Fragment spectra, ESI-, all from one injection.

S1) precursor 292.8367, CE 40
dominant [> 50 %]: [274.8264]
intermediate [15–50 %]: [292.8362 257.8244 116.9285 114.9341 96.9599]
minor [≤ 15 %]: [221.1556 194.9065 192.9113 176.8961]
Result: Reads as inorganic or metal-containing ion. RT 5.8 min.

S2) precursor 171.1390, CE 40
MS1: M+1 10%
dominant [> 50 %]: [171.1391 [C10H19O2- (precursor)]]
minor [≤ 15 %]: [153.0915 127.1129 [C8H15O-] 127.0764 [C7H11O2-] 109.0655 [C7H9O-] 96.9600 83.0501 [C5H7O-] 76.0306 71.0501 [C4H7O-] 59.0135 [C2H3O2-]]
Result: C10H19O2-; most likely C10H20O2 as [M-H]-. No structure assigned. RT 5.8 min.

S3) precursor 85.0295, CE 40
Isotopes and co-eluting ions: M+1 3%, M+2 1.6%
dominant [> 50 %]: [85.0295 [C4H5O2- (precursor)]]
intermediate [15–50 %]: [55.0187 [C3H3O-]]
minor [≤ 15 %]: [57.0344 [C3H5O-]]
Result: C4H5O2-; most likely C4H6O2 as [M-H]-. No structure assigned. This scan alone may not settle the call. RT 5.8 min.
Possible structures for C4H6O2 [M-H]- (probability): Methacrylic acid, C=C(C)C(=O)O: 0.37; Cyclopropane carboxylic acid, O=C(O)C1CC1: 0.06; 1-(oxiran-2-yl)ethenol, C=C(O)C1CO1: 0.04; other: 0.53

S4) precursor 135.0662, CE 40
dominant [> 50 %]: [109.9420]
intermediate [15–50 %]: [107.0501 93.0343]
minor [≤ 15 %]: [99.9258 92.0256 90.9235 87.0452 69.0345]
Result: Composition C5H11O4-; not identified further. The spectrum may be mixed. RT 5.8 min.

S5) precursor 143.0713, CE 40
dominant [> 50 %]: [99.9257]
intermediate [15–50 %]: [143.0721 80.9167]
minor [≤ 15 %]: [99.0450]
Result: Best ion formula, uncertain: C7H11O3-. The spectrum may be mixed. RT 5.8 min.

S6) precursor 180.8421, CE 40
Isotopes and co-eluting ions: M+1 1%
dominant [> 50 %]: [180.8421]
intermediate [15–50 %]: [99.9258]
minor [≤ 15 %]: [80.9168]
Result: Reads as inorganic or metal-containing ion. RT 5.8 min.

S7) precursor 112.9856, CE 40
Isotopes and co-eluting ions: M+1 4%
dominant [> 50 %]: [68.9957 [CF3-]]
minor [≤ 15 %]: [112.9860 [C2F3O2- (precursor)]]
Result: [M-H]- of C2HF3O2, probably Trifluoroacetic acid, O=C(O)C(F)(F)F. Likely class: Carboxylic acids and derivatives. RT 5.8 min.
Possible structures for C2HF3O2 [M-H]- (probability): Trifluoroacetic acid, O=C(O)C(F)(F)F: 0.82; other: 0.18

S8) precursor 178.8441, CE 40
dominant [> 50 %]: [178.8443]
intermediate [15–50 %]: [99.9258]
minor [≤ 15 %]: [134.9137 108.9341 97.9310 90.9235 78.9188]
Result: Reads as inorganic or metal-containing ion. RT 5.8 min.

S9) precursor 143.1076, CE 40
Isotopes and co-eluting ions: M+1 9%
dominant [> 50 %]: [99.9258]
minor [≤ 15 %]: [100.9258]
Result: C8H15O2-; most likely C8H16O2 as [M-H]-. No structure assigned. Some main peaks are unassigned, so the spectrum may be mixed. RT 5.8 min.

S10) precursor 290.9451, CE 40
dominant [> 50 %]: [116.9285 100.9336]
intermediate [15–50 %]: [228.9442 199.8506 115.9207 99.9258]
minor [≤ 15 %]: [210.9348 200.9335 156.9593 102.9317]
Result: Reads as inorganic or metal-containing ion. RT 5.8 min.

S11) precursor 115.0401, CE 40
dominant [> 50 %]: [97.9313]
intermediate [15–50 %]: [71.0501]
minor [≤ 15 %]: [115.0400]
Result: C5H7O3-; most likely C5H8O3 as [M-H]-. No structure assigned. The spectrum may be mixed. RT 5.8 min.

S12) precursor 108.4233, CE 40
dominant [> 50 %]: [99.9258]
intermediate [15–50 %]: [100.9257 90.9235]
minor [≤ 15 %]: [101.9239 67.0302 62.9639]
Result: Reads as inorganic or metal-containing ion. RT 5.8 min.

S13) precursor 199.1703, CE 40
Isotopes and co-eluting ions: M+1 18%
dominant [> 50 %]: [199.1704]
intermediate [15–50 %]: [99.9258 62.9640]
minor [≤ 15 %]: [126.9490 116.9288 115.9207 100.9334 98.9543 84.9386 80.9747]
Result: Composition C12H23O2-; not identified further. RT 5.8 min.

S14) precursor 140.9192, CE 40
dominant [> 50 %]: [78.9188 [Br-]]
minor [≤ 15 %]: [96.9594 79.1006 74.9915]
Result: Best ion formula, uncertain: CH2BrO3-. The spectrum may be mixed. RT 5.8 min.
Possible structures for CH3BrO3 [M-H]- (probability): bromomethanetriol, OC(O)(O)Br: 0.37; other: 0.63

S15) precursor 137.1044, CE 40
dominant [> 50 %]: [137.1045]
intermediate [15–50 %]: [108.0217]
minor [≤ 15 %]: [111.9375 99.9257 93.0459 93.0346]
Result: Unassigned. RT 5.8 min.

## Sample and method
Mass spectrometer: Thermo Q Exactive HF-X Orbitrap
Run type: pooled QC
Method: data-dependent MS/MS, negative mode
Sample: chromatography: HILIC; SeQuant ZIC- pHILIC (150 x 2.1mm,5um); material: Brain
Data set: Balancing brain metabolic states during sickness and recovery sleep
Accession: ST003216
